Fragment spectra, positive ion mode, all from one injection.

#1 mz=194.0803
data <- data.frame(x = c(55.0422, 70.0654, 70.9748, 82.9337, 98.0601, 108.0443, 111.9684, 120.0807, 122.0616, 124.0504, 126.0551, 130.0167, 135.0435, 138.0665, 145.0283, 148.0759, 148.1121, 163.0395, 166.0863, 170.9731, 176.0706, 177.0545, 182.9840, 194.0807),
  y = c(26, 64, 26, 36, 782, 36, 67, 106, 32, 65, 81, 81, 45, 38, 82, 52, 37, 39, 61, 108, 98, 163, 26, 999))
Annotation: Precursor loses NH3 to 177.0545, H2O to 176.0706, C2H2O3 to 120.0807. Tentatively 1-[2-(furan-2-yl)-2-oxoethyl]pyrrolidin-2-one, O=C(CN1CCCC1=O)c1ccco1 (C10H11NO3, [M+H]+). Confidence 0.61. tR 200 s.
Ranked candidates for C10H11NO3 [M+H]+: 0.61 1-[2-(furan-2-yl)-2-oxoethyl]pyrrolidin-2-one, O=C(CN1CCCC1=O)c1ccco1; 0.39 other

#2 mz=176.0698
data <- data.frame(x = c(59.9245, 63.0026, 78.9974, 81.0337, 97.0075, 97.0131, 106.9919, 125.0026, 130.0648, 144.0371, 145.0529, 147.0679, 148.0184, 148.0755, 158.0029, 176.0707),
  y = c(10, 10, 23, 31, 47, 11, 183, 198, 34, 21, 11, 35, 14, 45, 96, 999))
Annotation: Precursor loses CO to 148.0755, CH2O2 to 130.0648. Best ion formula, uncertain: C10H10NO2+. This spectrum alone may not be enough to confirm it. tR 202 s.

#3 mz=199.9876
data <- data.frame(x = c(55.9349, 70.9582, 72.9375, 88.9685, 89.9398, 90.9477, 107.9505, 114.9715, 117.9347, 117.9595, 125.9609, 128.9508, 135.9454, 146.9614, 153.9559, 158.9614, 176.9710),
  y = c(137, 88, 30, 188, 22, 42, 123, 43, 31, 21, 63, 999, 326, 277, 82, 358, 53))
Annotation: Reads as inorganic or metal-containing ion. Confidence 0.80. tR 211 s.

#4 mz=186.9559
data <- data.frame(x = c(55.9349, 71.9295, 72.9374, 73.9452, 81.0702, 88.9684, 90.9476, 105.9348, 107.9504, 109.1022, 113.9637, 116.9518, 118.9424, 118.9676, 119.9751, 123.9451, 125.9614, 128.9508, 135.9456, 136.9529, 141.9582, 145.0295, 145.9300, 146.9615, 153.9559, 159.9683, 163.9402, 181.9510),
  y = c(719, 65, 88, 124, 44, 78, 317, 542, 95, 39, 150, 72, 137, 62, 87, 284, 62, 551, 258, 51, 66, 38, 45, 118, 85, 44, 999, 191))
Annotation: Reads as inorganic or metal-containing ion. Confidence 0.80. tR 214 s.

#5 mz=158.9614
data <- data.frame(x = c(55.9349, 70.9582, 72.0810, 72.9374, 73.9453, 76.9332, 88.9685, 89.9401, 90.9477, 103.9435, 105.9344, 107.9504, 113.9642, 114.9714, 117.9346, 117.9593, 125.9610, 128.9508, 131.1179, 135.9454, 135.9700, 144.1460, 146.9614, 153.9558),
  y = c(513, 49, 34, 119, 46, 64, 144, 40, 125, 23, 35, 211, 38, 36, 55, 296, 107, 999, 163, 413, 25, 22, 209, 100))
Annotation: Reads as inorganic or metal-containing ion. Confidence 0.80. tR 216 s.

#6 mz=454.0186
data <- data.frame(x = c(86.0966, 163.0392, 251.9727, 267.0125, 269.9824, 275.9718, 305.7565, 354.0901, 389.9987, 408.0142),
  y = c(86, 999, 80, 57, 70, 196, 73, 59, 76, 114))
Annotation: Precursor loses CH2O2 to 408.0142. By mass alone: 86.0966 C5H12N+. Ranked ion formulas (unconfirmed): C16H12N3O11S+, score 0.83. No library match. tR 220 s.

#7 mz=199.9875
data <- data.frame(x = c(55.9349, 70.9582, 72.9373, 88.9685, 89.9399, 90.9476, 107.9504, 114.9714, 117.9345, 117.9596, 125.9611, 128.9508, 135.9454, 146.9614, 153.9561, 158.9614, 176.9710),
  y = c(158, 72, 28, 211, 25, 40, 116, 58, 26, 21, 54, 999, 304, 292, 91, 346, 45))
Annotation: Reads as inorganic or metal-containing ion. Confidence 0.80. tR 234 s.

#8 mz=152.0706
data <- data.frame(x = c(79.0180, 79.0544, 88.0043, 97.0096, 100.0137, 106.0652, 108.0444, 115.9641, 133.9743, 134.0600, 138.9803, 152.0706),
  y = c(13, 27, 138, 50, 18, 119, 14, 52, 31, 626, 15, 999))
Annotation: Precursor loses H2O to 134.0600, CH2O2 to 106.0652. Fragments: 134.0600 C8H8NO+, 106.0652 C7H8N+. Ion C8H10NO2+, likely [M+H]+ of C8H9NO2; structure open. Confidence 0.81. tR 235 s.

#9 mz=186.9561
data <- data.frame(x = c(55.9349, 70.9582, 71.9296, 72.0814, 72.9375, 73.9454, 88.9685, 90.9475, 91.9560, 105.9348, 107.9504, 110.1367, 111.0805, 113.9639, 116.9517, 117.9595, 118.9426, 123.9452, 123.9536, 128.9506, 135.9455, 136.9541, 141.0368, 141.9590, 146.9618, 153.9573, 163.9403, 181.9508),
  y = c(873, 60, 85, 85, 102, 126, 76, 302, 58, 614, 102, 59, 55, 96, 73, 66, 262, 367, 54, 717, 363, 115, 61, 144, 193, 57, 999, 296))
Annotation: Reads as inorganic or metal-containing ion. Confidence 0.80. tR 236 s.

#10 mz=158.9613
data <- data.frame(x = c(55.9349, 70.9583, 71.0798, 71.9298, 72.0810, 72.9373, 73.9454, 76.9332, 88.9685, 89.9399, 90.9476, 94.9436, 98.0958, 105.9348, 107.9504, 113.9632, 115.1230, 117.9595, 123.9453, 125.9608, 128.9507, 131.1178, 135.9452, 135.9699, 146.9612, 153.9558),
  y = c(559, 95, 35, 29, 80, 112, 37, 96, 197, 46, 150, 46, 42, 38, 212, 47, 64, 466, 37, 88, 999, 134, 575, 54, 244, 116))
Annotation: Reads as inorganic or metal-containing ion. Confidence 0.80. tR 261 s.

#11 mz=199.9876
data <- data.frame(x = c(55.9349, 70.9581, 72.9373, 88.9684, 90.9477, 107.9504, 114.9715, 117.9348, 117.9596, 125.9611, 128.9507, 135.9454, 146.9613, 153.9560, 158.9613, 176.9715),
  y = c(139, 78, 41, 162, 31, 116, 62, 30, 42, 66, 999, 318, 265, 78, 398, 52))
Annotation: Reads as inorganic or metal-containing ion. Confidence 0.80. tR 262 s.

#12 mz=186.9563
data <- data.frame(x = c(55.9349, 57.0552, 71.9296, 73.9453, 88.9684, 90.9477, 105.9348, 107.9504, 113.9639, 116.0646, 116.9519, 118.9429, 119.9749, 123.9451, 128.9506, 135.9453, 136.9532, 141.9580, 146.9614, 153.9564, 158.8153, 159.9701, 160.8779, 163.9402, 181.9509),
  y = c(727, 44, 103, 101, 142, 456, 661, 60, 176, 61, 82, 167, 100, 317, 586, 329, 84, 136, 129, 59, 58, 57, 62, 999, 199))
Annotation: Reads as inorganic or metal-containing ion. Confidence 0.80. tR 266 s.

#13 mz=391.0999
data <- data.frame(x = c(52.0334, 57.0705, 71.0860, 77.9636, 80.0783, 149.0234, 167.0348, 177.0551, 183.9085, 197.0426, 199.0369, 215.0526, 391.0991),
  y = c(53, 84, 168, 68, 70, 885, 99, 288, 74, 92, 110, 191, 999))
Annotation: Tentatively 3-O-Feruloylquinic acid, COc1cc(C=CC(=O)OC2CC(O)(C(=O)O)CC(O)C2O)ccc1O (C17H20O9, [M+Na]+). Likely class: Organooxygen compounds. Confidence 0.70. tR 276 s.
Ranked candidates for C17H20O9 [M+Na]+: 0.70 3-O-Feruloylquinic acid, COc1cc(C=CC(=O)OC2CC(O)(C(=O)O)CC(O)C2O)ccc1O; 0.12 4-Feruloylquinic acid, COc1cc(C=CC(=O)OC2C(O)CC(O)(C(=O)O)CC2O)ccc1O; 0.03 COc1ccc(C=CC(=O)OC2C(O)CC(O)(C(=O)O)CC2O)cc1O; 0.15 other

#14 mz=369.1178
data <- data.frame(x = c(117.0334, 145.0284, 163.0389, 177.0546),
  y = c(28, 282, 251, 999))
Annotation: Tentatively 3-O-Feruloylquinic acid, COc1cc(C=CC(=O)OC2CC(O)(C(=O)O)CC(O)C2O)ccc1O (C17H20O9, [M+H]+). Likely class: Organooxygen compounds. Confidence 0.68. tR 278 s.
Ranked candidates for C17H20O9 [M+H]+: 0.68 3-O-Feruloylquinic acid, COc1cc(C=CC(=O)OC2CC(O)(C(=O)O)CC(O)C2O)ccc1O; 0.08 COc1ccc(C=CC(=O)OC2CC(O)(C(=O)O)CC(O)C2O)cc1O; 0.04 4-Feruloylquinic acid, COc1cc(C=CC(=O)OC2C(O)CC(O)(C(=O)O)CC2O)ccc1O; 0.20 other

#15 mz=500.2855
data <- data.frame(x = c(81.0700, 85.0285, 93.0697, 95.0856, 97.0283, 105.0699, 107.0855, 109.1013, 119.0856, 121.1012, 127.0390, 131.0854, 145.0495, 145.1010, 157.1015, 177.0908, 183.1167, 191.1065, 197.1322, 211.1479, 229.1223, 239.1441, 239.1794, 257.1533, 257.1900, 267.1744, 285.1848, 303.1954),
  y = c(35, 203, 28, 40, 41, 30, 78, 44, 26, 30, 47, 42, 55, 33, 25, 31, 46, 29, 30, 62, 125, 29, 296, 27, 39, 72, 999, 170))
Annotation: Assigned ions: 239.1794 C18H23+, 85.0285 C4H5O2+. Ion C25H42NO9+, likely [M+NH4]+ of C25H38O9; structure open. Some main peaks are unassigned, so the spectrum may be mixed. tR 309 s.

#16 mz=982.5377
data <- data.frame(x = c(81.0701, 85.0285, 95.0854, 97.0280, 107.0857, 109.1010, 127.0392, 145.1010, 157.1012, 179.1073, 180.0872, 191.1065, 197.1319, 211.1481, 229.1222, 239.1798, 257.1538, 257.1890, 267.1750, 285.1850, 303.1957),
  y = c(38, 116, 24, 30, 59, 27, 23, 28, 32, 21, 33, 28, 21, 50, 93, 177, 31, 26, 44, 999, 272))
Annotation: By mass alone: 107.0857 C8H11+, 85.0285 C4H5O2+. No formula scored well. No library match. tR 311 s.

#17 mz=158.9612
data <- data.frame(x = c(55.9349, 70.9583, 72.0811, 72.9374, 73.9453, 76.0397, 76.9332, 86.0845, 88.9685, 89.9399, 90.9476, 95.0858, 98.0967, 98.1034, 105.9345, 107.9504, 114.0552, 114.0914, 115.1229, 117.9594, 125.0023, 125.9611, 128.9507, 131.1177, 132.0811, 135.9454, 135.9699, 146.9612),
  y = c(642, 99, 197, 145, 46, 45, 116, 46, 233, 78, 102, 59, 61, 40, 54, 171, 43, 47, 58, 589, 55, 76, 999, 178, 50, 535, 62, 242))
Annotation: Reads as inorganic or metal-containing ion. Confidence 0.80. tR 311 s.

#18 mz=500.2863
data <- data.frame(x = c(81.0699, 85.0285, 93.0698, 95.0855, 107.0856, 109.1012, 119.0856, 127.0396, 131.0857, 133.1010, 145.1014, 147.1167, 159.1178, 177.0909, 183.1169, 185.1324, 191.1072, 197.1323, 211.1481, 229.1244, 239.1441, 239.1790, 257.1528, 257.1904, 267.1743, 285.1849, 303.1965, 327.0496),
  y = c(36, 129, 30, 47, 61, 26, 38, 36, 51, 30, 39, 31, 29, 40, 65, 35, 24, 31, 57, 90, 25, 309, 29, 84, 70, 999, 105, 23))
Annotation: Fragment formulas: 303.1965 C19H27O3+, 239.1790 C18H23+, 85.0285 C4H5O2+. Ion C25H42NO9+, likely [M+NH4]+ of C25H38O9; structure open. Some main peaks are unassigned, so the spectrum may be mixed. tR 340 s.

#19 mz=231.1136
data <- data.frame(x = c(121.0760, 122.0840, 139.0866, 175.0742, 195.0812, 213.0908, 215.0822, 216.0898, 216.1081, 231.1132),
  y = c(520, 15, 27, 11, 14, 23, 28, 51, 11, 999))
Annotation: Fragment formulas: 215.0822 C12H11N2O2+, 121.0760 C7H9N2+. Ion C13H15N2O2+, likely [M+H]+ of C13H14N2O2; structure open. Confidence 0.87. tR 341 s.

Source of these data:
Species: Paenibacillus polymyxa
Acquired on: Q Exactive
Treatment: inoculated with Paenibacillus
Method: C18 positive mode Q Exactive
Time: 6 days
Extract: methanol-water 1:1
Material: spent coffee grounds
Title: Paenibacillus in spent coffee grounds
